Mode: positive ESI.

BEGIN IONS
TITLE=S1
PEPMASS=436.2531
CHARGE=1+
201.1120 100 C10H17O4+
401.2169 29 C20H33O8+
111.0443 23 C6H7O2+
273.1694 20 C14H25O5+ (piece *CCCCOC(=O)CCCCC(=O)OCCCCO)
129.0547 18 C6H9O3+
101.0601 11 C5H9O2+ (piece *CCCCC(=O)O)
147.0651 8 C6H11O4+ (piece *OC(=O)CCCCC(=O)O)
83.0497 4
183.1016 4
END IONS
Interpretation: Likely (AA-BD)2 linear, O=C(O)CCCCC(=O)OCCCCOC(=O)CCCCC(=O)OCCCCO (C20H34O9, [M+NH4]+). Class: Hydroxy acids and derivatives. Confidence 0.80. Elutes at 466 s.
Possible structures for C20H34O9 [M+NH4]+ (probability): (AA-BD)2 linear, O=C(O)CCCCC(=O)OCCCCOC(=O)CCCCC(=O)OCCCCO: 0.80; something else: 0.20

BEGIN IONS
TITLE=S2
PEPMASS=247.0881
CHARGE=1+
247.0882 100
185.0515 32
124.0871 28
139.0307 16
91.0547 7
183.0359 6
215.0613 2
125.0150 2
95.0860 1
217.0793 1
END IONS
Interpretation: [M+H]+ of C14H15O2P; a weak lead is (Methoxymethyl)diphenylphosphine oxide, COCP(=O)(c1ccccc1)c1ccccc1 or something close to it. Class: Benzene and substituted derivatives. Confidence 0.64. Elutes at 392 s.
Possible structures (probability): (Methoxymethyl)diphenylphosphine oxide, COCP(=O)(c1ccccc1)c1ccccc1 as [M+H]+: 0.19; dimethoxy(diphenyl)phosphanium, CO[P+](OC)(c1ccccc1)c1ccccc1 as [M]+: 0.07; methoxymethoxy(diphenyl)phosphane, COCOP(c1ccccc1)c1ccccc1 as [M+H]+: 0.05; something else: 0.69

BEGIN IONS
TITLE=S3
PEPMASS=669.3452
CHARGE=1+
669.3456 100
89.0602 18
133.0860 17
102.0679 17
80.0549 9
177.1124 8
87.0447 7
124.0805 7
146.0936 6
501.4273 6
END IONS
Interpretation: Low-mass fragments fit 133.0860 C6H13O3+, 89.0602 C4H9O2+. Often a marker: 133.0860 (polyethylene glycol unit), 89.0602 (polyethylene glycol unit); isomers are possible. Formula: undetermined. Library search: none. Elutes at 592 s.

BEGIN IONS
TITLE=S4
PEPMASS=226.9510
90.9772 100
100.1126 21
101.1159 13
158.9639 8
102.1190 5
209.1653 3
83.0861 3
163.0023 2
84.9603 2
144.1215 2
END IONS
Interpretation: Likely inorganic or metal-containing ion. Confidence 0.80. Elutes at 511 s.

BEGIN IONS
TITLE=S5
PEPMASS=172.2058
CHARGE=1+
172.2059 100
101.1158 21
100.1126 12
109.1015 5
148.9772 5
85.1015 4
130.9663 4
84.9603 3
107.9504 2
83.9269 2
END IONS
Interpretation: Ion C11H26N+, likely [M+H]+ of C11H25N; structure open. Elutes at 451 s.

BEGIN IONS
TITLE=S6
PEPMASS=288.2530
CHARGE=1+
106.0866 100 C4H12NO2+
88.0762 49 C4H10NO+
227.2005 24 C14H27O2+
200.1437 21
125.0962 15 C8H13O+
288.2493 14
218.1536 13
162.1280 10
146.0968 9
83.0862 7 C6H11+
END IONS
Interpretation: [M+H]+ of C16H33NO3; a weak lead is Lauryl diethanolamide, CCCCCCCCCCCC(=O)N(CCO)CCO or something close to it. Class: Fatty Acyls. Confidence 0.66. Elutes at 583 s.
Possible structures for C16H33NO3 [M+H]+ (probability): Lauryl diethanolamide, CCCCCCCCCCCC(=O)N(CCO)CCO: 0.66; something else: 0.34

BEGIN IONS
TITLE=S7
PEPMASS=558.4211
89.0602 100 C4H9O2+
133.0860 57 C6H13O3+
85.1018 16 C6H13+
177.1121 16 C8H17O4+
87.0446 9 C4H7O2+
117.0912 8 C6H13O2+
215.2006 6 C13H27O2+
541.3950 5 C27H57O10+
259.2269 4
221.1383 4
END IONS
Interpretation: [M+NH4]+ of C27H56O10; best candidate, uncertain: CCCCCCCCCOCCOCCOCCOCCOCCOCCOCCOCCOCCO. Class: Organooxygen compounds. Confidence 0.70. Elutes at 599 s.
Possible structures for C27H56O10 [M+NH4]+ (probability): CCCCCCCCCOCCOCCOCCOCCOCCOCCOCCOCCOCCO: 0.70; something else: 0.30

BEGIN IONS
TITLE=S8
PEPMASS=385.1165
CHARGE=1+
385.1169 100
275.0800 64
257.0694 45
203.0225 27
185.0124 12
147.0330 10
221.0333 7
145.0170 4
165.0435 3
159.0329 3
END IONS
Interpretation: Likely metal adduct ion. Confidence 0.51. Elutes at 395 s.

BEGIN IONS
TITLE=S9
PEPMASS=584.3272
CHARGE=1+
217.1069 100 C10H17O5+
433.2069 74
155.0703 54 C8H11O3+
261.1331 26 C12H21O6+
173.0807 21 C8H13O4+
477.2321 12
89.0600 11 C4H9O2+
111.0441 11 C6H7O2+
103.0757 11 C5H11O2+
323.1704 7 C14H27O8+
END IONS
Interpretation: Best ion formula, uncertain: C26H50NO13+. Confidence 0.76. Elutes at 374 s.
Possible structures for C26H46O13 [M+NH4]+ (probability): CCOCCOCCOC(=O)CCCCC(=O)OCCOCCOC(=O)CCCCC(=O)OCCOCCO (in silico): 0.12; something else: 0.88

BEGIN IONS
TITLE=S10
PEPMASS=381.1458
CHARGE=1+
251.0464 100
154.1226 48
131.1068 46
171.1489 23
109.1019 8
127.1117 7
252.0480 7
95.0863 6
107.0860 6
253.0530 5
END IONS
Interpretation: Low-mass fragments fit 171.1489 C9H19N2O+, 154.1226 C9H16NO+, 131.1068 C7H15O2+, 127.1117 C8H15O+, 107.0860 C8H11+. Formula: undetermined. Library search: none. Elutes at 592 s.

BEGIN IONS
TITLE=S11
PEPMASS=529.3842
529.3825 100 C28H53N2O7+ (precursor)
140.1434 63 C9H18N+
342.2638 31 C19H36NO4+
482.3842 30
123.1170 29 C9H15+
83.0861 16 C6H11+
81.0705 12 C6H9+
457.2318 9
84.0813 5 C5H10N+
133.0858 3
END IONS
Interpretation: Best ion formula, uncertain: C28H53N2O7+. Confidence 0.58. Elutes at 523 s.

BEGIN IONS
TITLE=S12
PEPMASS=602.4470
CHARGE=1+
89.0602 100 C4H9O2+
133.0860 60 C6H13O3+
97.1017 33 C7H13+
177.1125 19 C8H17O4+
567.4114 15 C29H59O10+
83.0859 14 C6H11+
262.9226 14
95.0859 13 C7H11+
117.0912 13 C6H13O2+
87.0446 9 C4H7O2+
END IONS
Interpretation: Ion C29H64NO11+, likely [M+NH4]+ of C29H60O11; structure open. Confidence 0.94. Elutes at 502 s.
Possible structures for C29H60O11 [M+NH4]+ (probability): CCCCCCCCCCCCC(OO)OCCOCCOCCOCCOCCOCCOCCOCCO: 0.17; OCCCCCCCCCCCOCCOCCOCCOCCOCCOCCOCCOCCOCCO (in silico): 0.12; CCCCCCCCCC(O)COCCOCCOCCOCCOCCOCCOCCOCCOCCO: 0.07; something else: 0.64

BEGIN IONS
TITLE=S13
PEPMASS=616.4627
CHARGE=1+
117.0912 100 C6H13O2+
99.0809 69 C6H11O+
175.1328 52 C9H19O3+
115.0756 36 C6H11O2+
157.1222 36 C9H17O2+
89.0602 26 C4H9O2+
233.1753 24 C12H25O4+
85.0655 22 C5H9O+
81.0705 14 C6H9+
104.1075 13
END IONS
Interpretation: [M+NH4]+ of C30H62O11; a weak lead is PPG (10), CC(O)COC(C)COC(C)COC(C)COC(C)COC(C)COC(C)COC(C)COC(C)COC(C)CO or something close to it. Class: Organooxygen compounds. Confidence 0.51. Elutes at 557 s.

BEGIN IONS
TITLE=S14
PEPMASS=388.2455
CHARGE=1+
243.0990 100 C8H20O6P+
343.1877 50 C14H32O7P+
98.9846 30 H4O4P+
143.0103 29 C2H8O5P+
83.0861 16 C6H11+
101.0963 15 C6H13O+
199.0726 14 C6H16O5P+
125.0003 14 C2H6O4P+
89.0603 9 C4H9O2+
187.0369 4
END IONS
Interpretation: Ion C16H39NO7P+, likely [M+NH4]+ of C16H35O7P; structure open. Class: Organic phosphoric acids and derivatives. Confidence 0.84. Elutes at 492 s.
Possible structures for C16H35O7P [M+NH4]+ (probability): CCCCOCCOP(=O)(OCCOCC)OCCOCCCC (in silico): 0.10; something else: 0.90

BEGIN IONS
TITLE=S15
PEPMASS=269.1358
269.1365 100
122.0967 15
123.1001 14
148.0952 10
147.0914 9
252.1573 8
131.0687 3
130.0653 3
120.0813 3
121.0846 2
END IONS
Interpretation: Low-mass fragments fit 147.0914 C9H11N2+, 130.0653 C9H8N+, 122.0967 C8H12N+. Often a marker: 130.0653 (indole methylene); isomers are possible. Formula: undetermined. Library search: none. Elutes at 414 s.

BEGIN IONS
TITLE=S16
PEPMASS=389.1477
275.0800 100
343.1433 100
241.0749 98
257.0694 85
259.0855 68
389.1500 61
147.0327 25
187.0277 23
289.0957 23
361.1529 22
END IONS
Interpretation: Precursor loses CO to 361.1529, CH2O2 to 343.1433. Formula: undetermined. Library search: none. Elutes at 386 s.

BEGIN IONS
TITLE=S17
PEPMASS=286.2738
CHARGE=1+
286.2745 100 C17H36NO2+ (precursor)
186.2216 14 C12H28N+
101.0601 12 C5H9O2+
158.1902 7 C10H24N+
83.0498 1 C5H7O+
182.1540 1
146.1179 1 C7H16NO2+
251.1665 1
251.2001 1
112.0382 1
END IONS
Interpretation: Ion C17H36NO2+, likely [M]+ of C17H36NO2; structure open. Class: Fatty Acyls. Confidence 0.86. Elutes at 481 s.
Possible structures for C17H36NO2 [M]+ (probability): CCCCCCCCCC[N+](C)(C)CCCCC(=O)O (in silico): 0.19; something else: 0.81

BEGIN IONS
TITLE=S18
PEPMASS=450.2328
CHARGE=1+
155.0702 100 C8H11O3+
433.2068 82 C20H33O10+
173.0808 23 C8H13O4+
217.1070 17 C10H17O5+
111.0443 13 C6H7O2+
389.1805 11 C18H29O9+
83.0497 6 C5H7O+
127.0754 4
129.0547 4
261.1335 3
END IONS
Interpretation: Likely 1,4,7,14,17,20-hexaoxacyclohexacosane-8,13,21,26-tetrone, O=C1CCCCC(=O)OCCOCCOC(=O)CCCCC(=O)OCCOCCO1 (C20H32O10, [M+NH4]+). Class: Carboxylic acids and derivatives. Confidence 0.73. Elutes at 448 s.
Possible structures for C20H32O10 [M+NH4]+ (probability): 1,4,7,14,17,20-hexaoxacyclohexacosane-8,13,21,26-tetrone, O=C1CCCCC(=O)OCCOCCOC(=O)CCCCC(=O)OCCOCCO1: 0.73; something else: 0.27

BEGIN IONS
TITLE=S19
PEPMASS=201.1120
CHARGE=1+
128.1435 100
201.1123 70 C10H17O4+ (precursor)
111.0444 65 C6H7O2+
129.0547 55 C6H9O3+
101.0601 50 C5H9O2+
147.0647 23 C6H11O4+
131.9747 22
83.0498 17 C5H7O+
159.9691 9
149.9849 9
END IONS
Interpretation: Ion formula C10H17O4+; adduct and structure open. Confidence 1.00. Elutes at 402 s.

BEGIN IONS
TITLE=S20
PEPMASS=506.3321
229.1434 100 C12H21O4+
215.1275 38 C11H19O4+
443.2647 23 C23H39O8+
429.2493 22 C22H37O8+
243.1171 21 C19H15+
111.0443 19 C6H7O2+
506.3329 18 C25H48NO9+ (precursor)
301.2023 15 C16H29O5+
143.0707 13 C7H11O3+
129.0548 12 C6H9O3+
END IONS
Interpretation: Ion C25H48NO9+, likely [M+NH4]+ of C25H44O9; structure open. Confidence 0.89. Elutes at 589 s.

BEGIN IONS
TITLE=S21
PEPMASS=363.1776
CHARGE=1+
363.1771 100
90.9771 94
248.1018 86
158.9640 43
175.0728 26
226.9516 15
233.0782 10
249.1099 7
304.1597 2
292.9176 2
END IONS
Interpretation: Ion formula C18H28NaO6+; adduct and structure open. This ion alone may not settle the call. Elutes at 558 s.

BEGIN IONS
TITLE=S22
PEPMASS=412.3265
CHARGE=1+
117.0913 100 C6H13O2+
367.2691 48 C18H39O7+
175.1332 47 C9H19O3+
251.1864 12 C12H27O5+
233.1754 8
101.0964 7 C6H13O+
193.1439 5 C9H21O4+
115.0758 5 C6H11O2+
131.0703 4 C6H11O3+
99.0811 4 C6H11O+
END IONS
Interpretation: Best ion formula, uncertain: C20H46NO7+. Confidence 0.59. Elutes at 377 s.
Possible structures for C20H42O7 [M+NH4]+ (probability): CCOCC(C)OCC(C)OCC(C)OCC(C)OCC(C)OCC(C)O: 0.32; CCOC(C)COC(C)COC(C)COC(C)COC(C)COC(C)CO: 0.15; something else: 0.53

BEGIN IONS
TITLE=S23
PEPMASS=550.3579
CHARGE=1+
415.2322 100
201.1121 65 C10H17O4+
129.0548 50 C6H9O3+
215.1276 40 C11H19O4+
147.0650 34 C6H11O4+
111.0444 33 C6H7O2+
487.2885 17
101.0600 17 C5H9O2+
183.1017 12 C10H15O3+
550.3602 9 C27H52NO10+ (precursor)
END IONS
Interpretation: Best ion formula, uncertain: C27H52NO10+. Confidence 0.51. Elutes at 535 s.

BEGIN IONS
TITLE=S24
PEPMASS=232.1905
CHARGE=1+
106.0866 100 C4H12NO2+ (piece *N(CCO)CCO)
88.0763 49 C4H10NO+
171.1380 34 C10H19O2+
232.1907 9 C12H26NO3+ (precursor)
109.1014 3
214.1807 3
127.1119 2
106.0657 2
END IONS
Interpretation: Likely N,N-bis(2-hydroxyethyl)octanamide, CCCCCCCC(=O)N(CCO)CCO (C12H25NO3, [M+H]+). Class: Fatty Acyls. Confidence 0.78. Elutes at 388 s.
Possible structures for C12H25NO3 [M+H]+ (probability): N,N-bis(2-hydroxyethyl)octanamide, CCCCCCCC(=O)N(CCO)CCO: 0.78; something else: 0.22

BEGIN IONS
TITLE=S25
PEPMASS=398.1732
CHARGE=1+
189.1273 100 C13H17O+
398.1743 86 C18H28N3O5S+ (precursor)
205.1223 72 C13H17O2+
128.0820 62 C5H10N3O+
253.0892 37 C13H17O3S+
217.1333 30 C13H17N2O+
207.1377 25 C13H19O2+
86.0605 16 C4H8NO+
147.0803 10 C10H11O+
119.0856 7 C9H11+
END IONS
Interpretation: Ion C18H28N3O5S+, likely [M+H]+ of C18H27N3O5S; structure open. Confidence 0.90. Elutes at 465 s.

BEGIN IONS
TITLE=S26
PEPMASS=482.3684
157.1223 100 C9H17O2+
253.2162 87 C16H29O2+
115.0756 40 C6H11O2+
89.0603 35 C4H9O2+
99.0807 25 C6H11O+
347.9556 23
447.3315 22 C24H47O7+
133.0864 19 C6H13O3+
271.2279 16
117.0910 13 C6H13O2+
END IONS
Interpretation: Ion C24H52NO8+, likely [M+NH4]+ of C24H48O8; structure open. This scan alone may not settle the call. Confidence 0.88. Elutes at 582 s.

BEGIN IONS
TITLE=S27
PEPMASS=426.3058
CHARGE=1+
103.0394 100 C4H7O3+
89.0602 55 C4H9O2+
103.0757 32 C5H11O2+
147.1015 24 C7H15O3+
87.0446 15 C4H7O2+
201.1849 14 C12H25O2+
133.0860 11 C6H13O3+
409.2794 10 C20H41O8+
147.0652 9 C6H11O4+
131.0704 8 C6H11O3+
END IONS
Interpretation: [M+NH4]+ of C20H40O8; a weak lead is CCCCCCCCOCCOCCOCCOCCOCCOCC(=O)O or something close to it. Confidence 0.50. Elutes at 580 s.
Possible structures for C20H40O8 [M+NH4]+ (probability): CCCCCCCCOCCOCCOCCOCCOCCOCC(=O)O: 0.26; something else: 0.74

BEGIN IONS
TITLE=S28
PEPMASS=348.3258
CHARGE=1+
348.3262 100 C23H42NO+ (precursor)
91.0547 35 C7H7+
256.2634 23 C16H34NO+
149.0597 5
165.0547 5
82.9454 2
119.0854 2 C9H11+
238.2532 2 C16H32N+
116.0788 2
115.0755 2
END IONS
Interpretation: Best ion formula, uncertain: C23H42NO+. The call may need more than this one scan. Confidence 0.63. Elutes at 534 s.

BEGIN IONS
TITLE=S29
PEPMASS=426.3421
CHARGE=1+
89.0602 100 C4H9O2+
133.0860 51 C6H13O3+
409.3159 19 C21H45O7+
85.1017 18 C6H13+
283.1750 16 C12H27O7+
177.1122 14 C8H17O4+
215.2005 9 C13H27O2+
259.2266 4
117.0912 4
239.1490 3
END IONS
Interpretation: [M+NH4]+ of C21H44O7; best candidate, uncertain: CCCCCCCCCOCCOCCOCCOCCOCCOCCO. Class: Organooxygen compounds. Confidence 0.66. Elutes at 601 s.
Possible structures for C21H44O7 [M+NH4]+ (probability): CCCCCCCCCOCCOCCOCCOCCOCCOCCO: 0.66; something else: 0.34

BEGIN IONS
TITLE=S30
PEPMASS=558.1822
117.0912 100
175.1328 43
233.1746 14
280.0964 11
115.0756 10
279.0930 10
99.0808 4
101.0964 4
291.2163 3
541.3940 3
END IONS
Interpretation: Low-mass fragments fit 117.0912 C6H13O2+, 115.0756 C6H11O2+. Formula: undetermined. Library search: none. Elutes at 506 s.

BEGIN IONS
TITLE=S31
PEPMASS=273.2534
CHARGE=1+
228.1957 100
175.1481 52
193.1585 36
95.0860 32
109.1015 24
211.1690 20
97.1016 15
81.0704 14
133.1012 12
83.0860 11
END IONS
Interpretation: Precursor loses C2H7N to 228.1957. Low-mass fragments fit 97.1016 C7H13+, 83.0860 C6H11+. Tentative formulas, best first: C15H33N2O2+, score 0.26. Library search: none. Elutes at 490 s.

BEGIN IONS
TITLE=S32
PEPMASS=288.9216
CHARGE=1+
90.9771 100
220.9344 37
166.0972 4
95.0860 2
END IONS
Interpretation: Likely inorganic or metal-containing ion. This scan alone may not settle the call. Confidence 0.78. Elutes at 517 s.

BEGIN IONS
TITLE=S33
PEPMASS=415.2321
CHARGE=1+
129.0546 100 C6H9O3+
115.0869 87
111.0443 78 C6H7O2+
201.1119 67 C10H17O4+
147.0652 52 C6H11O4+
119.0857 44 C9H11+
101.0600 44 C5H9O2+
215.1282 32 C11H19O4+
183.1021 15 C10H15O3+
83.0499 12 C5H7O+
END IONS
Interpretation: Ion C21H35O8+, likely [M+H]+ of C21H34O8; structure open. Confidence 0.80. Elutes at 596 s.

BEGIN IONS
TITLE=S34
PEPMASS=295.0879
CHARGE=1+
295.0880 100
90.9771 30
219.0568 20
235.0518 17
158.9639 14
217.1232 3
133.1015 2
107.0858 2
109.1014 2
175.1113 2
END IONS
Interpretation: Best ion formula, uncertain: C18H16O2P+. The call may need more than this one scan. Elutes at 449 s.

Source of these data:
Instrument: Q Exactive
This injection: run type: blank; method: C18 reverse phase, Q Exactive
Study: DOM samples from Aruba 2019
Tags: dissolved organic matter
MassIVE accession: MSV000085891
